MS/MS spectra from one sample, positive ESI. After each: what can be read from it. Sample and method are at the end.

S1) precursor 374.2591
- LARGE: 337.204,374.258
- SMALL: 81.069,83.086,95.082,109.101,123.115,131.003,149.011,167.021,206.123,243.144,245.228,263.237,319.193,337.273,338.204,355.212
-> Fragments with one fitting formula: 109.101 C8H13+, 81.069 C6H9+. Retention time: 529 s.

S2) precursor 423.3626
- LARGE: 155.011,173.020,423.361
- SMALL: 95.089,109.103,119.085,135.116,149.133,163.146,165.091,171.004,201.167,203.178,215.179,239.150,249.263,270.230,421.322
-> Ion formula probably C30H47O+. This scan alone may not settle the call. Much of the strong signal is not assigned to this ion. Retention time: 530 s.

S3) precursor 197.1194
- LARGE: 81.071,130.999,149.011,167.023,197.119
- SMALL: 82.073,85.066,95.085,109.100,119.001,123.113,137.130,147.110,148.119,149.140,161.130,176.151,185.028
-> No confident match or formula. Retention time: 530 s.

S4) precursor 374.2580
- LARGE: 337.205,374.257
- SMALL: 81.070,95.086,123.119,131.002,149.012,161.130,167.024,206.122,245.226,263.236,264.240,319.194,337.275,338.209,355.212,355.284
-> Fragments with one fitting formula: 95.086 C7H11+, 81.070 C6H9+. Retention time: 530 s.

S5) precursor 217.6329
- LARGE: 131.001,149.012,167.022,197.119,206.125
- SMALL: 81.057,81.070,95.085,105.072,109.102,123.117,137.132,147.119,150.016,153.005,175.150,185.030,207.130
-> No annotation. Retention time: 531 s.

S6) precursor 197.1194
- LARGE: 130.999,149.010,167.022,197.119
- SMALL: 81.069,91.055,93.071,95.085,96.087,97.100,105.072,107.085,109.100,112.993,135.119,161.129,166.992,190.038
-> Not annotated. Retention time: 531 s.

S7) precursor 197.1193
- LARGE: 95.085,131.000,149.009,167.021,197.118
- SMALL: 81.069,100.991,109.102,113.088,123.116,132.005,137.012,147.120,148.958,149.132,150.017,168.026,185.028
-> Not annotated. Retention time: 532 s.

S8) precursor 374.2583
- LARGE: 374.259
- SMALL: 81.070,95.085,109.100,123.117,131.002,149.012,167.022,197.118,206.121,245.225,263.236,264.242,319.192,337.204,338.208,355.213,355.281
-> Fragments with one fitting formula: 123.117 C9H15+, 109.100 C8H13+, 95.085 C7H11+, 81.070 C6H9+. Retention time: 532 s.

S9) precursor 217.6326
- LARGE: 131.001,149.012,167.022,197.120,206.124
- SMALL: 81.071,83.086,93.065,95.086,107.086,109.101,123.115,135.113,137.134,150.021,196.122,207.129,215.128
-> No confident match or formula. Retention time: 533 s.

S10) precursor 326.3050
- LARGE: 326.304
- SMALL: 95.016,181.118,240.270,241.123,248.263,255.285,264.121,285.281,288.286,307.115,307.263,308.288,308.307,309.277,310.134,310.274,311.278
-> Composition C20H40NO2+; not identified further. Retention time: 533 s.

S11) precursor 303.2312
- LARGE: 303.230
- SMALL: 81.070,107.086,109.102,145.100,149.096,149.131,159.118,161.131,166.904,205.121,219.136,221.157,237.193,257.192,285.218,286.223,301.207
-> Composition C20H31O2+; not identified further. Retention time: 534 s.

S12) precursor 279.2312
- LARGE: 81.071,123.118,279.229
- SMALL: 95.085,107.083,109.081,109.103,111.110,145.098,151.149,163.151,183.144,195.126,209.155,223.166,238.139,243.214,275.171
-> Fragments with one fitting formula: 95.085 C7H11+. Retention time: 534 s.

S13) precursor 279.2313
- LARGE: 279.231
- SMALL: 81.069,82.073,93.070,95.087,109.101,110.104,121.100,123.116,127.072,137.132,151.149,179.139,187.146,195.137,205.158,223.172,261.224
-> Composition C18H31O2+; not identified further. Class: Fatty Acyls. Retention time: 535 s.

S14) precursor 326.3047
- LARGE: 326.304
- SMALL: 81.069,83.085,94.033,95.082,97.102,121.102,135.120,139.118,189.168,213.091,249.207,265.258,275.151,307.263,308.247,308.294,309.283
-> Losses from the precursor: H2O to 308.294. Composition C20H40NO2+; not identified further. Retention time: 535 s.

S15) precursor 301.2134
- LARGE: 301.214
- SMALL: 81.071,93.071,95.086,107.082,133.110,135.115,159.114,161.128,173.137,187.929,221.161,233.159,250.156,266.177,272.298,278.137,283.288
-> Composition C18H30NaO2+; not identified further. Another ion of the same compound would help confirm this. Retention time: 536 s.

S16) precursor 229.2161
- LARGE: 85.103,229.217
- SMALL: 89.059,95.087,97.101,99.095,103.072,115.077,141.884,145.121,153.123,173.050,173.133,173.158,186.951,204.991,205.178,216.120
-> C14H29O2+; most likely C14H28O2 as [M+H]+. No structure assigned. Retention time: 537 s.

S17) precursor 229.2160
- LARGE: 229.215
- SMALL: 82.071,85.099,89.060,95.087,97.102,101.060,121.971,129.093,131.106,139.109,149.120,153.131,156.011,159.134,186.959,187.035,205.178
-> Composition C14H29O2+; not identified further. Retention time: 538 s.

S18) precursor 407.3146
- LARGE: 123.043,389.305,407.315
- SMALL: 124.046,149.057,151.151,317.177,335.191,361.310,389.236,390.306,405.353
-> Losses from the precursor: CH2O2 to 361.310. Composition C25H43O4+; not identified further. This scan alone may not settle the call. Retention time: 538 s.

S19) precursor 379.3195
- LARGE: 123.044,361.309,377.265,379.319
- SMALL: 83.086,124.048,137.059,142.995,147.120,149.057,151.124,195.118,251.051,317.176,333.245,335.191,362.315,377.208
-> Losses from the precursor: H2O to 361.309. Fragments with one fitting formula: 83.086 C6H11+. Retention time: 538 s.

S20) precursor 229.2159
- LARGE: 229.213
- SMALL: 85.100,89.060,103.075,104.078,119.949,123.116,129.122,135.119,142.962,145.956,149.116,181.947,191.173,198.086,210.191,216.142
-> Fragments with one fitting formula: 103.075 C5H11O2+, 89.060 C4H9O2+, 85.100 C6H13+. Retention time: 539 s.

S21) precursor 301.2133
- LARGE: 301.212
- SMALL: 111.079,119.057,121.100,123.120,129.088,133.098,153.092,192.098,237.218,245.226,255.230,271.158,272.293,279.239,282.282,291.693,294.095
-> Composition C18H30NaO2+; not identified further. Another ion of the same compound would help confirm this. Retention time: 539 s.

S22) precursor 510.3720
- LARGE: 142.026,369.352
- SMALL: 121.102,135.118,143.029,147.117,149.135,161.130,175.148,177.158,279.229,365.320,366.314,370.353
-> Losses from the precursor: C2H8NO4P to 369.352. [M+H]+ of C29H52NO4P; probably CC(C)CCCC(C)C1CCC2C3CC=C4CC(OP(=O)(O)OCCN)CCC4(C)C3CCC12C or a near isomer. Class: Steroids and steroid derivatives. Retention time: 539 s.
Possible structures for C29H52NO4P [M+H]+ (probability): 0.35 CC(C)CCCC(C)C1CCC2C3CC=C4CC(OP(=O)(O)OCCN)CCC4(C)C3CCC12C | 0.65 something else

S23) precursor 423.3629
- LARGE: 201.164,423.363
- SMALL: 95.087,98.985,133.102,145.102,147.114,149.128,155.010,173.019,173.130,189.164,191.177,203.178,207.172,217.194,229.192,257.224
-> Ion formula probably C30H47O+. This scan alone may not settle the call. Retention time: 540 s.

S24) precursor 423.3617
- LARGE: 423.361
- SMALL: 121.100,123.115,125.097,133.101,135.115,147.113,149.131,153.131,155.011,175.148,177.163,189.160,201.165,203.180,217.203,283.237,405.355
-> Composition C30H47O+; not identified further. Retention time: 541 s.

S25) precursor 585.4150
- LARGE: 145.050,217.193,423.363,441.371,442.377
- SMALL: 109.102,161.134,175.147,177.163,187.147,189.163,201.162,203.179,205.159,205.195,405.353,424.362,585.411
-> Losses from the precursor: C6H10O5 to 423.363, C6H12O6 to 405.353. Ion formula probably C36H57O6+. Retention time: 541 s.

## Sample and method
Sample origin: Mus musculus
Acquired on: Bruker impact HD (Q-TOF)
Time: embryonic day 17.5
Material: feces
Data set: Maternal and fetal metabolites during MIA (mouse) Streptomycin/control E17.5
